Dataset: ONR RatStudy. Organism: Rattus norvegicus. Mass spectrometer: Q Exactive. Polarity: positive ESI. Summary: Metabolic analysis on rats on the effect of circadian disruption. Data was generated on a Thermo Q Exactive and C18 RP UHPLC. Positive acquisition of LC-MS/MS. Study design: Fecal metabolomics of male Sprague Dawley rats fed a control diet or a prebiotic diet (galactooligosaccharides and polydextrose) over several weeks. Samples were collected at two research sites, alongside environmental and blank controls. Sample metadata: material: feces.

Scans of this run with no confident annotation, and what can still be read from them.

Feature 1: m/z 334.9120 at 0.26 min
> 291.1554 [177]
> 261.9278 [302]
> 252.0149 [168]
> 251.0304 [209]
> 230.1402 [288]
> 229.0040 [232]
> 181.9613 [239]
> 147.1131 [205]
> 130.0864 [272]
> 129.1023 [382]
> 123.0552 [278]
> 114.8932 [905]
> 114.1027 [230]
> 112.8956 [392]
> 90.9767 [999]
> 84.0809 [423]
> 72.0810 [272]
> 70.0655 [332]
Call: Reads as inorganic or metal-containing ion. A better scan would help confirm this.

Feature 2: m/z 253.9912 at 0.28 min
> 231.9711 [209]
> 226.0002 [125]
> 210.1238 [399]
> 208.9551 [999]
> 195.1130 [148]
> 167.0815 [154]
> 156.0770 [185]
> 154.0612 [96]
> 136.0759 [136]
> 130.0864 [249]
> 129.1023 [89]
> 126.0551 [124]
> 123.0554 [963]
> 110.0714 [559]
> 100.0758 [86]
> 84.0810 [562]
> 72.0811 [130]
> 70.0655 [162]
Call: No annotation.

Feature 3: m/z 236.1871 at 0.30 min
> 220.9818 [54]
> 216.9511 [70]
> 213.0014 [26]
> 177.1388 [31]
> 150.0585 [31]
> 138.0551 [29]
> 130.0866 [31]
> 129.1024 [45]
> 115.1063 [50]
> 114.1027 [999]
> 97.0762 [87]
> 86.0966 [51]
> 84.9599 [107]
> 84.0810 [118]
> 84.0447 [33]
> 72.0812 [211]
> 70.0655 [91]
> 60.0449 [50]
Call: Tentative composition C12H22N5+.
Peak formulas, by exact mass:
70.0655 C4H8N+
72.0812 C4H10N+
84.0810 C5H10N+
86.0966 C5H12N+
97.0762 C5H9N2+
114.1027 C5H12N3+

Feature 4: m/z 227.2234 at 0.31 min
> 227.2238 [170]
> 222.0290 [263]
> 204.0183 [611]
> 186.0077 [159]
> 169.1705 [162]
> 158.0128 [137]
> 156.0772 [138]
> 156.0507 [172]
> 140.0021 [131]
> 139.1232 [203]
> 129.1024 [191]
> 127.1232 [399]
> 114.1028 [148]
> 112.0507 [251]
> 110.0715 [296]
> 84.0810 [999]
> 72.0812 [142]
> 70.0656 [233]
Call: Tentative composition C12H27N4+. This spectrum alone may not be enough to confirm it.
Ranked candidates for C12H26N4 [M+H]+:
1,5,9,13-tetrazacyclohexadec-13-ene, C1=NCCCNCCCNCCCNCC1: 20%
2-[4-(1,3-diazinan-2-yl)butyl]-1,3-diazinane, C1CNC(CCCCC2NCCCN2)NC1: 4%
1,4,8,11-tetrazabicyclo[6.6.2]hexadecane, C1CNCCN2CCCNCCN(C1)CC2: 4%
none of these: 72%
Peak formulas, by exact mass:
70.0656 C4H8N+
72.0812 C4H10N+
84.0810 C5H10N+
110.0715 C5H8N3+
114.1028 C5H12N3+
127.1232 C7H15N2+
139.1232 C8H15N2+
169.1705 C10H21N2+
227.2238 C12H27N4+ precursor

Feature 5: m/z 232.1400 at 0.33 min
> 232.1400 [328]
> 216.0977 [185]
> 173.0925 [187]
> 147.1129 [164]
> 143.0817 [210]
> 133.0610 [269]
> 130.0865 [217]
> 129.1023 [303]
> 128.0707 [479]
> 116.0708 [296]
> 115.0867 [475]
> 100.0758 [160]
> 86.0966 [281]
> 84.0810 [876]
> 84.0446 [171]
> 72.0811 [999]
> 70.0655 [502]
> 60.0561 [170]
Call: Ion C8H18N5O3+, likely [M+H]+ of C8H17N5O3; structure open.
Peak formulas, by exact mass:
70.0655 C4H8N+
72.0811 C4H10N+
84.0446 C4H6NO+
84.0810 C5H10N+
86.0966 C5H12N+
100.0758 C5H10NO+
115.0867 C5H11N2O+
116.0708 C5H10NO2+
128.0707 C6H10NO2+
129.1023 C6H13N2O+
130.0865 C6H12NO2+
133.0610 C4H9N2O3+
143.0817 C6H11N2O2+
147.1129 C6H15N2O2+
173.0925 C7H13N2O3+
232.1400 C8H18N5O3+ precursor

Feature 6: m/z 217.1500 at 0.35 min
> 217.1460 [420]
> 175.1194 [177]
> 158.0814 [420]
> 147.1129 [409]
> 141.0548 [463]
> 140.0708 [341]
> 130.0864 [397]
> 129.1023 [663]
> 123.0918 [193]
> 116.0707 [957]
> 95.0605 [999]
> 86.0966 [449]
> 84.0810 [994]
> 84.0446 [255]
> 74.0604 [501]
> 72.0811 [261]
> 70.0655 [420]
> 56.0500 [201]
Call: Fragments with one fitting formula: 86.0966 C5H12N+, 84.0810 C5H10N+, 72.0811 C4H10N+, 70.0655 C4H8N+, 56.0500 C3H6N+. Often a marker: 86.0966 (leucine or isoleucine immonium), 84.0810 (lysine or pipecolate immonium), 70.0655 (proline immonium); isomers are possible.

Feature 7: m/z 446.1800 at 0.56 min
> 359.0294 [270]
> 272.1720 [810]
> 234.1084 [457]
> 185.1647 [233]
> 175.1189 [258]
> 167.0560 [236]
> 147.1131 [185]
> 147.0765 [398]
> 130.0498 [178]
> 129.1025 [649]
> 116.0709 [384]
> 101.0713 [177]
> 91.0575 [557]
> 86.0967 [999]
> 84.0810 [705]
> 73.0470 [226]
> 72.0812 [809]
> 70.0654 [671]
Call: Fragments with one fitting formula: 130.0498 C5H8NO3+, 116.0709 C5H10NO2+, 101.0713 C4H9N2O+, 86.0967 C5H12N+, 84.0810 C5H10N+, 72.0812 C4H10N+, 70.0654 C4H8N+. Often a marker: 86.0967 (leucine or isoleucine immonium), 84.0810 (lysine or pipecolate immonium), 70.0654 (proline immonium); isomers are possible.

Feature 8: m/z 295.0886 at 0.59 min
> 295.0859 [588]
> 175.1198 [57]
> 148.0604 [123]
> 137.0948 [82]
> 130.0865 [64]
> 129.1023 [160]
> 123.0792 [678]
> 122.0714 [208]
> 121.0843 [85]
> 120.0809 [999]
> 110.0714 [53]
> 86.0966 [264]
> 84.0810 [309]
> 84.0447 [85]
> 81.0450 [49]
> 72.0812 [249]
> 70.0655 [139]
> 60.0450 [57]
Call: Tentative composition C12H15N4O3S+.
Ranked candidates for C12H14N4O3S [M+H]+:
Cc1ncc(Cn2c(C)c(CC(=O)O)sc2=O)c(N)n1 (in silico): 13%
none of these: 87%
Peak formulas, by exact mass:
60.0450 C2H6NO+
70.0655 C4H8N+
72.0812 C4H10N+
81.0450 C4H5N2+
84.0447 C4H6NO+
84.0810 C5H10N+
110.0714 C5H8N3+
120.0809 C8H10N+
122.0714 C6H8N3+
123.0792 C6H9N3+•
130.0865 C6H12NO2+
295.0859 C12H15N4O3S+ precursor

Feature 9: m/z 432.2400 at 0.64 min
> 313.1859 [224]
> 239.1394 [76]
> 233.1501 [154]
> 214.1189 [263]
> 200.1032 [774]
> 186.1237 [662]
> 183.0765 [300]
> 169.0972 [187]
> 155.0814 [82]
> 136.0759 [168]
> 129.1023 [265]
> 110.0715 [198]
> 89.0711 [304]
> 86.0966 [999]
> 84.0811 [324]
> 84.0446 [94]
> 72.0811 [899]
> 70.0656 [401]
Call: Fragments with one fitting formula: 89.0711 C3H9N2O+, 86.0966 C5H12N+, 84.0811 C5H10N+, 84.0446 C4H6NO+, 72.0811 C4H10N+, 70.0656 C4H8N+. Often a marker: 86.0966 (leucine or isoleucine immonium), 84.0811 (lysine or pipecolate immonium), 70.0656 (proline immonium); isomers are possible.

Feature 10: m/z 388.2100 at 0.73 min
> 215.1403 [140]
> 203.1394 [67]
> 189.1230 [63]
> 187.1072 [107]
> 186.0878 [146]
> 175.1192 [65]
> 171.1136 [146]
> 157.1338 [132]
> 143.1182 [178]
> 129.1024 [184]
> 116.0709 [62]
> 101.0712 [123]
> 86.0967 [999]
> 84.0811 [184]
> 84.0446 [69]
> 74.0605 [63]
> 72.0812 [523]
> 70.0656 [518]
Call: Fragments with one fitting formula: 116.0709 C5H10NO2+, 101.0712 C4H9N2O+, 86.0967 C5H12N+, 84.0811 C5H10N+, 84.0446 C4H6NO+, 74.0605 C3H8NO+, 72.0812 C4H10N+, 70.0656 C4H8N+. Often a marker: 86.0967 (leucine or isoleucine immonium), 84.0811 (lysine or pipecolate immonium), 70.0656 (proline immonium); isomers are possible.

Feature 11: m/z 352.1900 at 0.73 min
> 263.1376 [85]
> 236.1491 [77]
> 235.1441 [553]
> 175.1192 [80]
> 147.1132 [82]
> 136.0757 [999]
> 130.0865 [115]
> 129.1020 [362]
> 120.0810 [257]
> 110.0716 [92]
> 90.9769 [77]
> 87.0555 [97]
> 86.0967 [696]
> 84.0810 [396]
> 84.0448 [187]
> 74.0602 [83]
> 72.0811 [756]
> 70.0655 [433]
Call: Formula candidates: C14H30N3O5S+ (94% of fragment height). Fragments with one fitting formula: 120.0810 C8H10N+, 87.0555 C3H7N2O+, 86.0967 C5H12N+, 84.0810 C5H10N+, 84.0448 C4H6NO+, 74.0602 C3H8NO+, 72.0811 C4H10N+, 70.0655 C4H8N+. Often a marker: 120.0810 (phenylalanine immonium), 86.0967 (leucine or isoleucine immonium), 84.0810 (lysine or pipecolate immonium); isomers are possible.

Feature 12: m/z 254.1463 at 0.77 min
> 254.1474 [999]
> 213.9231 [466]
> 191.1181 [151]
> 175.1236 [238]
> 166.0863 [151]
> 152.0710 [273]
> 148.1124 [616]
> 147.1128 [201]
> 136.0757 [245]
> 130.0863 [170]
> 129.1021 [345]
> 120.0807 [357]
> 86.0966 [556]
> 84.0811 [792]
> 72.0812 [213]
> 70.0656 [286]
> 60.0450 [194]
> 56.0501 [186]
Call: Fragments with one fitting formula: 86.0966 C5H12N+, 84.0811 C5H10N+, 72.0812 C4H10N+, 70.0656 C4H8N+, 60.0450 C2H6NO+, 56.0501 C3H6N+. Often a marker: 86.0966 (leucine or isoleucine immonium), 84.0811 (lysine or pipecolate immonium), 70.0656 (proline immonium); isomers are possible.

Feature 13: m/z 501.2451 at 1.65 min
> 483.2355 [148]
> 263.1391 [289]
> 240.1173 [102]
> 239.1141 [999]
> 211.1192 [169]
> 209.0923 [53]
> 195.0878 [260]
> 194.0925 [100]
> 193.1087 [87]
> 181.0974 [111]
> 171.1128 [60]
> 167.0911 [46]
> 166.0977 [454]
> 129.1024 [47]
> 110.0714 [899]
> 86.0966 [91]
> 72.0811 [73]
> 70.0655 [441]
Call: Ion C24H33N6O6+, likely [M+H]+ of C24H32N6O6; structure open. A better scan would help confirm this.
Ranked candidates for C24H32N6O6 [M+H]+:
CC(O)C(NC(=O)C(N)Cc1cnc[nH]1)C(=O)N1CCCC1C(=O)NC(Cc1ccccc1)C(=O)O (in silico): 19%
none of these: 81%
Peak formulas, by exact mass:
70.0655 C4H8N+
72.0811 C4H10N+
86.0966 C5H12N+
110.0714 C5H8N3+
129.1024 C6H13N2O+
166.0977 C8H12N3O+
167.0911 C6H15O5+
171.1128 C8H15N2O2+
181.0974 C9H13N2O2+
193.1087 C9H13N4O+
194.0925 C9H12N3O2+
209.0923 C10H13N2O3+
239.1141 C10H15N4O3+
263.1391 C14H19N2O3+
483.2355 C24H31N6O5+

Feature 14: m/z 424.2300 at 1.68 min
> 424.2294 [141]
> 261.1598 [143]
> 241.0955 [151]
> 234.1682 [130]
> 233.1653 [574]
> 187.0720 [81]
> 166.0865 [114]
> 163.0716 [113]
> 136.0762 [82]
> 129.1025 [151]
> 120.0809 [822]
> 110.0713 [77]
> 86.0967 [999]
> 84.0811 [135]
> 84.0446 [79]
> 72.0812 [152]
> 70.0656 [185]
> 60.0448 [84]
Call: Fragments with one fitting formula: 120.0809 C8H10N+, 86.0967 C5H12N+, 84.0811 C5H10N+, 84.0446 C4H6NO+, 72.0812 C4H10N+, 70.0656 C4H8N+, 60.0448 C2H6NO+. Often a marker: 120.0809 (phenylalanine immonium), 86.0967 (leucine or isoleucine immonium), 70.0656 (proline immonium); isomers are possible.

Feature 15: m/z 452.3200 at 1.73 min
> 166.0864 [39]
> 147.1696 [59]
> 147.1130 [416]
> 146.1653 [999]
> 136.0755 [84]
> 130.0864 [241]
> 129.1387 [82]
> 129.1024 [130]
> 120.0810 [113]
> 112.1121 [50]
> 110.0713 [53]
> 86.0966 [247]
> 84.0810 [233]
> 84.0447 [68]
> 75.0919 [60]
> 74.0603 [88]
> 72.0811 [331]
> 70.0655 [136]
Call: Fragments with one fitting formula: 146.1653 C7H20N3+, 129.1387 C7H17N2+, 120.0810 C8H10N+, 112.1121 C7H14N+, 86.0966 C5H12N+, 84.0810 C5H10N+, 84.0447 C4H6NO+, 75.0919 C3H11N2+, 74.0603 C3H8NO+, 72.0811 C4H10N+, 70.0655 C4H8N+. Often a marker: 86.0966 (leucine or isoleucine immonium), 84.0810 (lysine or pipecolate immonium); isomers are possible.

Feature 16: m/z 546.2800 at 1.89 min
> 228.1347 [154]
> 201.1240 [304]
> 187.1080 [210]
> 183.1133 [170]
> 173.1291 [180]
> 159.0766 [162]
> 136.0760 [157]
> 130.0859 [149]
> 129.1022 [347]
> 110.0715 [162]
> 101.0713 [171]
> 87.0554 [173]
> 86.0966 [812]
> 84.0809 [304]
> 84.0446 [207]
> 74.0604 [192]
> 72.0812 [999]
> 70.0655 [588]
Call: Fragments with one fitting formula: 101.0713 C4H9N2O+, 87.0554 C3H7N2O+, 86.0966 C5H12N+, 84.0809 C5H10N+, 84.0446 C4H6NO+, 74.0604 C3H8NO+, 72.0812 C4H10N+, 70.0655 C4H8N+. Often a marker: 86.0966 (leucine or isoleucine immonium), 84.0809 (lysine or pipecolate immonium), 84.0446 (glutamate or glutamine fragment); isomers are possible.

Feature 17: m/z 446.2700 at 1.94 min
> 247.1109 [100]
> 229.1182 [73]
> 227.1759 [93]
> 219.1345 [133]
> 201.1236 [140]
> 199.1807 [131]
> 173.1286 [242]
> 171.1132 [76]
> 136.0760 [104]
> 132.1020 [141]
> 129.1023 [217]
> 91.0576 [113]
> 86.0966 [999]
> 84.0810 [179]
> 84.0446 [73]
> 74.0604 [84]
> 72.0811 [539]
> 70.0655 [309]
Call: Fragments with one fitting formula: 86.0966 C5H12N+, 84.0810 C5H10N+, 84.0446 C4H6NO+, 74.0604 C3H8NO+, 72.0811 C4H10N+, 70.0655 C4H8N+. Often a marker: 86.0966 (leucine or isoleucine immonium), 84.0810 (lysine or pipecolate immonium), 70.0655 (proline immonium); isomers are possible.

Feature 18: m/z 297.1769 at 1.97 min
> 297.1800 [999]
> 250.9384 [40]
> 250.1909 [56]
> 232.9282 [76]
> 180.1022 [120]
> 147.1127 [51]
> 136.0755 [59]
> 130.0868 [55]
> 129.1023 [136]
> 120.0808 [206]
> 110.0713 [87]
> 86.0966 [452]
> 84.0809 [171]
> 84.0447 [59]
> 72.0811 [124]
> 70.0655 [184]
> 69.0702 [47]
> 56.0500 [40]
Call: Fragments with one fitting formula: 86.0966 C5H12N+, 84.0809 C5H10N+, 84.0447 C4H6NO+, 72.0811 C4H10N+, 70.0655 C4H8N+, 69.0702 C5H9+, 56.0500 C3H6N+. Often a marker: 86.0966 (leucine or isoleucine immonium), 84.0809 (lysine or pipecolate immonium), 70.0655 (proline immonium); isomers are possible.

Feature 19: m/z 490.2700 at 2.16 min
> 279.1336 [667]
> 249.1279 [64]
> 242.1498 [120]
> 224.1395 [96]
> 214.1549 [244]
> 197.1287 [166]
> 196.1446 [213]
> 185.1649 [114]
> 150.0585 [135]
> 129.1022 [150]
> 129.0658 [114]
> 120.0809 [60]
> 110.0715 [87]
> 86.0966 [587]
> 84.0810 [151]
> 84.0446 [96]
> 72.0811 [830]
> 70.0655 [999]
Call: Formula candidates: C29H36N3O4+ (96% of fragment height). Fragments with one fitting formula: 120.0809 C8H10N+, 86.0966 C5H12N+, 84.0810 C5H10N+, 84.0446 C4H6NO+, 72.0811 C4H10N+, 70.0655 C4H8N+. Often a marker: 86.0966 (leucine or isoleucine immonium), 84.0810 (lysine or pipecolate immonium), 70.0655 (proline immonium); isomers are possible.

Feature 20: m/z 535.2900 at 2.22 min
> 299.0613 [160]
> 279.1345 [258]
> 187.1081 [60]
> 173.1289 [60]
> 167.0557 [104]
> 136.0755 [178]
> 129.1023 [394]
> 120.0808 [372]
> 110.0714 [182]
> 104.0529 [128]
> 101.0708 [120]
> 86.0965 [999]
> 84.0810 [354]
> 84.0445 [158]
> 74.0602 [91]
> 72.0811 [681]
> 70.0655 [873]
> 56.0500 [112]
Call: Fragments with one fitting formula: 120.0808 C8H10N+, 101.0708 C4H9N2O+, 86.0965 C5H12N+, 84.0810 C5H10N+, 84.0445 C4H6NO+, 74.0602 C3H8NO+, 72.0811 C4H10N+, 70.0655 C4H8N+, 56.0500 C3H6N+. Often a marker: 120.0808 (phenylalanine immonium), 86.0965 (leucine or isoleucine immonium), 84.0810 (lysine or pipecolate immonium); isomers are possible.

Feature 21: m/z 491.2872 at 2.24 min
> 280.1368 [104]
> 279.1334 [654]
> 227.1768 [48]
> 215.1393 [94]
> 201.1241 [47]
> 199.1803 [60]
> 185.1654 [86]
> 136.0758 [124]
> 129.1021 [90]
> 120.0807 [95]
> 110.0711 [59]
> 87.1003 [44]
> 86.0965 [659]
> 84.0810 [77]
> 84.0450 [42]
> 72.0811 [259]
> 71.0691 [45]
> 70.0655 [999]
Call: Ion C25H39N4O6+, likely [M+H]+ of C25H38N4O6; structure open. A better scan would help confirm this.
Peak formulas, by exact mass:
70.0655 C4H8N+
72.0811 C4H10N+
84.0450 C4H6NO+
84.0810 C5H10N+
86.0965 C5H12N+
110.0711 C5H8N3+
120.0807 C8H10N+
129.1021 C6H13N2O+
136.0758 C8H10NO+
185.1654 C10H21N2O+
199.1803 C11H23N2O+
201.1241 C9H17N2O3+
215.1393 C10H19N2O3+
227.1768 C12H23N2O2+
279.1334 C14H19N2O4+

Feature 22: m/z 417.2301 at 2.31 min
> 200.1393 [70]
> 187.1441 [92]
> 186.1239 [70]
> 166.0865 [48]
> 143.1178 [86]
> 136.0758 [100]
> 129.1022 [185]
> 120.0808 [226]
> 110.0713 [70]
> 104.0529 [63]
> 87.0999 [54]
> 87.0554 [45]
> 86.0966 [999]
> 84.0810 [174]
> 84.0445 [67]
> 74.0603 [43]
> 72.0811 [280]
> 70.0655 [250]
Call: Fragments with one fitting formula: 120.0808 C8H10N+, 86.0966 C5H12N+, 84.0810 C5H10N+, 84.0445 C4H6NO+, 72.0811 C4H10N+, 70.0655 C4H8N+. Often a marker: 120.0808 (phenylalanine immonium), 86.0966 (leucine or isoleucine immonium), 84.0810 (lysine or pipecolate immonium); isomers are possible.

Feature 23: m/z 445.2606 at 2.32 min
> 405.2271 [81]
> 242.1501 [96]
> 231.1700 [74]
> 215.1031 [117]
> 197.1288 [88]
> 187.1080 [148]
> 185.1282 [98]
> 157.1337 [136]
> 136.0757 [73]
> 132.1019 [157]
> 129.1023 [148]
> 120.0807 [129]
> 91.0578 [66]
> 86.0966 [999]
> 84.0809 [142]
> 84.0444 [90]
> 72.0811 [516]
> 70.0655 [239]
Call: Fragments with one fitting formula: 120.0807 C8H10N+, 86.0966 C5H12N+, 84.0809 C5H10N+, 84.0444 C4H6NO+, 72.0811 C4H10N+, 70.0655 C4H8N+. Often a marker: 86.0966 (leucine or isoleucine immonium), 70.0655 (proline immonium); isomers are possible.

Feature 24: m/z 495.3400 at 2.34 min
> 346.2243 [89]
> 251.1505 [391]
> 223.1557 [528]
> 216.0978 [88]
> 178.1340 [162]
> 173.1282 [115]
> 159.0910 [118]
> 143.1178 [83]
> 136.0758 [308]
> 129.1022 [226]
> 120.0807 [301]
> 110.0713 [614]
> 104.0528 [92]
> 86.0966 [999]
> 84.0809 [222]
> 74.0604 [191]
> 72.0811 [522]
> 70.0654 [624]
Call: Fragments with one fitting formula: 120.0807 C8H10N+, 86.0966 C5H12N+, 84.0809 C5H10N+, 74.0604 C3H8NO+, 72.0811 C4H10N+, 70.0654 C4H8N+. Often a marker: 120.0807 (phenylalanine immonium), 86.0966 (leucine or isoleucine immonium), 84.0809 (lysine or pipecolate immonium); isomers are possible.

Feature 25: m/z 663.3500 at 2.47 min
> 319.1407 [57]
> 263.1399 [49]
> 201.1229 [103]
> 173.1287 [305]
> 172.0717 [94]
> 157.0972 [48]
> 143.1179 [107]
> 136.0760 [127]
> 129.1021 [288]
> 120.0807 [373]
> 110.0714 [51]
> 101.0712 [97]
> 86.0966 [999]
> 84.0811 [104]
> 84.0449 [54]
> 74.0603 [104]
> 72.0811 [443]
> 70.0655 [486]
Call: Fragments with one fitting formula: 120.0807 C8H10N+, 101.0712 C4H9N2O+, 86.0966 C5H12N+, 84.0811 C5H10N+, 84.0449 C4H6NO+, 74.0603 C3H8NO+, 72.0811 C4H10N+, 70.0655 C4H8N+. Often a marker: 120.0807 (phenylalanine immonium), 86.0966 (leucine or isoleucine immonium), 70.0655 (proline immonium); isomers are possible.
